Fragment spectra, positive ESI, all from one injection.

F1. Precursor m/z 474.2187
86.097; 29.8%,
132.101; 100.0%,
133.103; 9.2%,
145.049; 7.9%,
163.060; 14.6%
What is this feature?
Likely formula C19H31N5O9 ([M+H]+, ion C19H32N5O9+). Likely class: Polypeptides. This scan alone may not settle the call. (p = 0.88). tR 21 s.
Peak formulas, by exact mass: 86.097 C5H12N+; 132.101 C6H14NO2+
Structure candidates for C19H31N5O9 [M+H]+, most likely first: CC(C)C(N)C(=O)NC(CC(=O)O)C(=O)NCC(=O)N1CCCC1C(=O)NC(CO)C(=O)O (in silico) 0.14; something else 0.86

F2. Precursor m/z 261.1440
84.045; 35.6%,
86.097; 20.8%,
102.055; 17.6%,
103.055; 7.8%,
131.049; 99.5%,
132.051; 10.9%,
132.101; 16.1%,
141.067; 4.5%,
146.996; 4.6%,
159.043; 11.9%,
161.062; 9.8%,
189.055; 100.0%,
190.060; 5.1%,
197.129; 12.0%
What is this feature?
Likely formula C11H20N2O5 ([M+H]+, ion C11H21N2O5+). Likely class: Carboxylic acids and derivatives. (p = 0.98). tR 41 s.
Peak formulas, by exact mass: 84.045 C4H6NO+ loss of C7H15NO4; 86.097 C5H12N+ loss of C6H9NO5; 102.055 C4H8NO2+ loss of C7H13NO3; 131.049 C9H7O+ loss of C2H14N2O4; 132.101 C6H14NO2+ loss of C5H7NO3; 197.129 C10H17N2O2+ loss of CH2O2 + H2O
Structure candidates for C11H20N2O5 [M+H]+, most likely first: gamma-Glutamylleucine, CC(C)CC(NC(=O)CCC(N)C(=O)O)C(=O)O 0.08; gamma-Glu-Ile, CCC(C)C(NC(=O)CCC(N)C(=O)O)C(=O)O 0.07; 2-[[(4S)-4-amino-4-carboxybutanoyl]amino]hexanoic acid, CCCCC(NC(=O)CCC(N)C(=O)O)C(=O)O 0.04; something else 0.81

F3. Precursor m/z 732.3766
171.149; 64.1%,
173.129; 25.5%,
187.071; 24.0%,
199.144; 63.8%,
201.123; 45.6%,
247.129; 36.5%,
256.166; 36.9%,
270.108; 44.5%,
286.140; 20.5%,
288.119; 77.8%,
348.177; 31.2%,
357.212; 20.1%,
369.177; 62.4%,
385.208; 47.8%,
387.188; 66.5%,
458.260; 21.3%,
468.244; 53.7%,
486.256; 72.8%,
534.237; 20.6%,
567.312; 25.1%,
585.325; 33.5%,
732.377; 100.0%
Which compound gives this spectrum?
Likely formula C31H53N7O13 ([M+H]+, ion C31H54N7O13+). (p = 0.79). tR 171 s.
Peak formulas, by exact mass: 171.149 C9H19N2O+; 173.129 C8H17N2O2+; 199.144 C10H19N2O2+; 201.123 C9H17N2O3+; 732.377 precursor
Structure candidates for C31H53N7O13 [M+H]+, most likely first: CC(C)C(N)C(=O)NC(C(=O)NCC(=O)NC(CCC(=O)O)C(=O)NC(C(=O)NC(C(=O)NC(CCC(=O)O)C(=O)O)C(C)C)C(C)O)C(C)C (in silico) 0.17; something else 0.83

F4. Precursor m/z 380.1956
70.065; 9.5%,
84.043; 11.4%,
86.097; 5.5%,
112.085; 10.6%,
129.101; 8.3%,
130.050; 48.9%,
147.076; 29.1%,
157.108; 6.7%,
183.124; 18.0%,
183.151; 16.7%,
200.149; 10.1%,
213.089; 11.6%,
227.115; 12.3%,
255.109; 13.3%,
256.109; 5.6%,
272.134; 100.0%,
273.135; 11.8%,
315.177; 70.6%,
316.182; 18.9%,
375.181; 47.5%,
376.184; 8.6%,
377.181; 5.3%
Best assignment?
Small ions: 86.097 C5H12N+, 70.065 C4H8N+. tR 173 s.

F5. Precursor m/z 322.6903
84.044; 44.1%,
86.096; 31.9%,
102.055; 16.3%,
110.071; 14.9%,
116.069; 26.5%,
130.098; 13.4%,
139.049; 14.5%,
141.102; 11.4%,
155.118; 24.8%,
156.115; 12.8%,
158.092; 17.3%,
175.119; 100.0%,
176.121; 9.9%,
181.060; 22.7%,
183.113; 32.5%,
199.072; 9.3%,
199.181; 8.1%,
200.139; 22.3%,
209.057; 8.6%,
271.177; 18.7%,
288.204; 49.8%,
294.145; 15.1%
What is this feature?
Small ions: 116.069 C5H10NO2+, 102.055 C4H8NO2+, 86.096 C5H12N+. tR 174 s.

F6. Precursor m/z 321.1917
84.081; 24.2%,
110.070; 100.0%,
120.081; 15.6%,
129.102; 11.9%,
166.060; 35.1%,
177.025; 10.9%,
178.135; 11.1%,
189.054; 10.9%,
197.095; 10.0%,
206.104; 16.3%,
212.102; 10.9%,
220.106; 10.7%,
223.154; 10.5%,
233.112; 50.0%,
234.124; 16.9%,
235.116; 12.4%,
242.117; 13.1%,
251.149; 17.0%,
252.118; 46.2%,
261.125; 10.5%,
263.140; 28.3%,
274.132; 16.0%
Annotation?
Small ions: 84.081 C5H10N+. Ranked ion formulas (unconfirmed): C16H25N4O3+ 0.18. tR 180 s.

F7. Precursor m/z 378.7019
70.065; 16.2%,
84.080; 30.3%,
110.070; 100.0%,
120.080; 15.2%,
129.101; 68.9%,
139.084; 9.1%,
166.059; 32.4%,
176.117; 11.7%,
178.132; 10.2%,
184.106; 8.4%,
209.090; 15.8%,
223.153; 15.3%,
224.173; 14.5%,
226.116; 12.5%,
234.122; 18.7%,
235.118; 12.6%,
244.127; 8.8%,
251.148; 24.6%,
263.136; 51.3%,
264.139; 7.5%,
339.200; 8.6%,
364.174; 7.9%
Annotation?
Small ions: 84.080 C5H10N+, 70.065 C4H8N+. tR 194 s.

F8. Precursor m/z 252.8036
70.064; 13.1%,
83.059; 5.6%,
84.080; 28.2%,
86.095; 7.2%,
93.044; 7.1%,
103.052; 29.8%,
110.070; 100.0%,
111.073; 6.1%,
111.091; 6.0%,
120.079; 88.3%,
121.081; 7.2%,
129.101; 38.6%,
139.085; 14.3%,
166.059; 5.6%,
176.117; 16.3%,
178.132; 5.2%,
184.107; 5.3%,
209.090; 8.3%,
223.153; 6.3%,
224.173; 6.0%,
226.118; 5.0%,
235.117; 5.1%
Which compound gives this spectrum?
No annotation. tR 194 s.

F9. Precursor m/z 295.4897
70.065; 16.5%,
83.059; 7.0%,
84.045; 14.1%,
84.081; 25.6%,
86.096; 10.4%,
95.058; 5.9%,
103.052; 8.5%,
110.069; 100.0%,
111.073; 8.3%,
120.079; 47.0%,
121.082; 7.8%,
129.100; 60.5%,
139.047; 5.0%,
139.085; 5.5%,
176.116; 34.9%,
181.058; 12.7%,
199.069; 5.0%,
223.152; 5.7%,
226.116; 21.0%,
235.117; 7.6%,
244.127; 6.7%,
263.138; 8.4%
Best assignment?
Small ions: 86.096 C5H12N+, 84.081 C5H10N+, 84.045 C4H6NO+, 70.065 C4H8N+. tR 194 s.

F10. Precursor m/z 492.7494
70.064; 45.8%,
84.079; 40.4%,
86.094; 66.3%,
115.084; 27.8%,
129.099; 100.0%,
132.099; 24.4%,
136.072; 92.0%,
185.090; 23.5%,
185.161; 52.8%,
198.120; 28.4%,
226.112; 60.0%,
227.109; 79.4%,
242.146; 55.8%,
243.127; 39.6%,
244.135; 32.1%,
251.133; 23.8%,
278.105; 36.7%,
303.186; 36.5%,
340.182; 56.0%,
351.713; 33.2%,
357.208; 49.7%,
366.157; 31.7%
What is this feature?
Small ions: 86.094 C5H12N+, 84.079 C5H10N+, 70.064 C4H8N+. tR 207 s.

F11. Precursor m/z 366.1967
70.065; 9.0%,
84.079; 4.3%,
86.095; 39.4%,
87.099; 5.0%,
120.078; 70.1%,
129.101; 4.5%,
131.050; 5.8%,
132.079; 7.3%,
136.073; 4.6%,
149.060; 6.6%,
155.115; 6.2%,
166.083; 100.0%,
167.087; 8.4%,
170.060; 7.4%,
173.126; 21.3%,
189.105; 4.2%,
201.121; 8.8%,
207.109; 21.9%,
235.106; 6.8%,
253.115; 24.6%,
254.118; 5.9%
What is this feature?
Small ions: 86.095 C5H12N+, 70.065 C4H8N+. tR 223 s.

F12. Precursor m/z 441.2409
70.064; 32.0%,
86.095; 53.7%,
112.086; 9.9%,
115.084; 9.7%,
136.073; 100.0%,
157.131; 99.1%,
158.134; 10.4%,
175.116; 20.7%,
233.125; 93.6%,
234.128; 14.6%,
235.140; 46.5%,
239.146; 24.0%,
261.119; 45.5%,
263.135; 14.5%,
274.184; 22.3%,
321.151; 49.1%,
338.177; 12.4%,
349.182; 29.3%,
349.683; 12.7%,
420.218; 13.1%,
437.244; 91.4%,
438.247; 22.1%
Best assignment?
Small ions: 115.084 C5H11N2O+, 86.095 C5H12N+, 70.064 C4H8N+. tR 226 s.

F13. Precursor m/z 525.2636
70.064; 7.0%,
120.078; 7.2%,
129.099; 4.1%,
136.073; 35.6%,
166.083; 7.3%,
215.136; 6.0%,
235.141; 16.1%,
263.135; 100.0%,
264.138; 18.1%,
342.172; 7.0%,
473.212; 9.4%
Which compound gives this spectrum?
The ion at 263.135 would be the monomer if this is a proton-bound dimer. Small ions: 70.064 C4H8N+. Ranked ion formulas (unconfirmed): C26H41N2O7S+ 0.28. tR 239 s.

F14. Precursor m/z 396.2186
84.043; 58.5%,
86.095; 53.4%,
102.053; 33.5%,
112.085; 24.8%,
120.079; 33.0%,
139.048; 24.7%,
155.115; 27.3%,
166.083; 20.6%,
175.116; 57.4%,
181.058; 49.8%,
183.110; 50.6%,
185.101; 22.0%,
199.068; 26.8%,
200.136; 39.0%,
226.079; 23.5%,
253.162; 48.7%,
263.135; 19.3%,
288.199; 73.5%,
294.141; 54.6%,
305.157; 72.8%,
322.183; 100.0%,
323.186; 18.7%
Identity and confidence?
Mass differences fit C3H9NO2 to 305.157. Small ions: 102.053 C4H8NO2+, 86.095 C5H12N+. tR 242 s.

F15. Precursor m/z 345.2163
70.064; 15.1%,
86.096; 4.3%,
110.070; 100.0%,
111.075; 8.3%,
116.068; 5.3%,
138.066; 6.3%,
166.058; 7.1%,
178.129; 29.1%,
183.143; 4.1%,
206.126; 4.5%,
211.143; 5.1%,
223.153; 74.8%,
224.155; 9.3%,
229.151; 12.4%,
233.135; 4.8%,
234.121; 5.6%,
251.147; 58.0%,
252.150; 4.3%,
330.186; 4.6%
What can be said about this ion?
Likely magnesium adduct ion: MgC13H34N2O5Na+. (p = 0.51). tR 254 s.

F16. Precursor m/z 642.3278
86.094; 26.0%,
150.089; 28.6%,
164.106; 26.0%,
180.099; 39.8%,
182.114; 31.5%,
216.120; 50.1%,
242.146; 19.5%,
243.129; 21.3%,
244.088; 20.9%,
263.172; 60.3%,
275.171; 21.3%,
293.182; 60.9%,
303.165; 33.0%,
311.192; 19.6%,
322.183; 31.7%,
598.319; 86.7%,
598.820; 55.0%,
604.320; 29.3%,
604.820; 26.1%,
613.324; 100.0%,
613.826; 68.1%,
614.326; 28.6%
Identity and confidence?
Small ions: 86.094 C5H12N+. tR 255 s.

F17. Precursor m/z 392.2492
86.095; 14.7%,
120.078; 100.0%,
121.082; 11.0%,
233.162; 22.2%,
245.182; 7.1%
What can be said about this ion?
[M+H]+ of C21H33N3O4; a weak lead is Phe-Leu-Ile, CCC(C)C(NC(=O)C(CC(C)C)NC(=O)C(N)Cc1ccccc1)C(=O)O or something close to it. Likely class: Polypeptides. This scan alone may not settle the call. (p = 0.51). tR 258 s.
Peak formulas, by exact mass: 86.095 C5H12N+; 120.078 C8H10N+; 245.182 C12H25N2O3+ loss of C9H9NO

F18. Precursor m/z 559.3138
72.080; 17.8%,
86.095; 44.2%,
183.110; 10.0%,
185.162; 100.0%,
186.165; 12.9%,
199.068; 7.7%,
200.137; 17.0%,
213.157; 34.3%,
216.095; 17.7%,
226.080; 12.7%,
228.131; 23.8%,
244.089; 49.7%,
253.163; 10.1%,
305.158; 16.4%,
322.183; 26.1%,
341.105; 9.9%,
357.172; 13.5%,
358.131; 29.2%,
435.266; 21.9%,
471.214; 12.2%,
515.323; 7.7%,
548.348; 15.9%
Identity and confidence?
Small ions: 86.095 C5H12N+, 72.080 C4H10N+. tR 259 s.

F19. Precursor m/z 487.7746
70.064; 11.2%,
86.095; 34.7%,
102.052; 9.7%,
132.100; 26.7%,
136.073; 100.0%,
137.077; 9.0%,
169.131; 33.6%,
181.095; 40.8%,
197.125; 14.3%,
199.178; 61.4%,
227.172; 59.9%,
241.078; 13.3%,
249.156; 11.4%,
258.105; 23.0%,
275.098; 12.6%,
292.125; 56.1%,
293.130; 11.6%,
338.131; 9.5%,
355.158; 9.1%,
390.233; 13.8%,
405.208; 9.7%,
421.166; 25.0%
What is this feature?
Small ions: 86.095 C5H12N+, 70.064 C4H8N+. tR 260 s.

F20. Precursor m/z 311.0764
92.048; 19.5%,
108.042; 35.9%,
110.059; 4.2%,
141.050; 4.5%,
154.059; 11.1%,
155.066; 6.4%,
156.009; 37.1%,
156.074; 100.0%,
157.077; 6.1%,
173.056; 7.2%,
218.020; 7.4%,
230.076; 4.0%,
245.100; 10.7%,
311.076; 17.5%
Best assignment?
Likely Sulfadimethoxine, COc1cc(NS(=O)(=O)c2ccc(N)cc2)nc(OC)n1 (C12H14N4O4S, [M+H]+). Likely class: Benzene and substituted derivatives. (p = 0.79). tR 263 s.
Peak formulas, by exact mass: 92.048 C6H6N+ from *c1ccc(N)cc1; 110.059 C6H8NO+; 154.059 C6H8N3O2+ from *Nc1cc(OC)nc(OC)n1; 156.074 C6H10N3O2+ from *Nc1cc(OC)nc(OC)n1; 173.056 C6H9N2O4+ loss of C6H6N2S; 245.100 C12H13N4O2+ loss of H2O2S; 311.076 precursor
Structure candidates for C12H14N4O4S [M+H]+, most likely first: Sulfadimethoxine, COc1cc(NS(=O)(=O)c2ccc(N)cc2)nc(OC)n1 0.79; sulphamoprine, COc1cc(OC)nc(NS(=O)(=O)c2ccc(N)cc2)n1 0.09; Sulfadoxine, COc1ncnc(NS(=O)(=O)c2ccc(N)cc2)c1OC 0.05; something else 0.07

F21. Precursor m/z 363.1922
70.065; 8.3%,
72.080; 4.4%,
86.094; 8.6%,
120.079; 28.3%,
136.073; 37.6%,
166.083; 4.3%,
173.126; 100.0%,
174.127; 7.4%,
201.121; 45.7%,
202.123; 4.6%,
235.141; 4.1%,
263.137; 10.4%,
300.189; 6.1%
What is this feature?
Small ions: 70.065 C4H8N+. Ranked ion formulas (unconfirmed): C19H27N2O5+ 0.16. tR 268 s.

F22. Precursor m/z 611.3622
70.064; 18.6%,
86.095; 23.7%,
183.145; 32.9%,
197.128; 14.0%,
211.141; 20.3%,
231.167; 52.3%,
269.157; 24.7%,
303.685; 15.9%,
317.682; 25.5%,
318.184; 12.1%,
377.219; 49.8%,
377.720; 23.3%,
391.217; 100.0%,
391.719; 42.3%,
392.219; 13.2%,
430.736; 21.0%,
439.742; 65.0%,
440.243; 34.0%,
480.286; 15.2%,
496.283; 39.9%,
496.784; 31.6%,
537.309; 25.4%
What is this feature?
Small ions: 86.095 C5H12N+, 70.064 C4H8N+. tR 280 s.

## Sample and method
Source given for the study: food metagenome
Acquired on: maXis
Method: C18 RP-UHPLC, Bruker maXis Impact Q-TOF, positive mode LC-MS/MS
Material: food and beverage
Extract: ethanol
Dataset: Global Foodomics dataset 3500
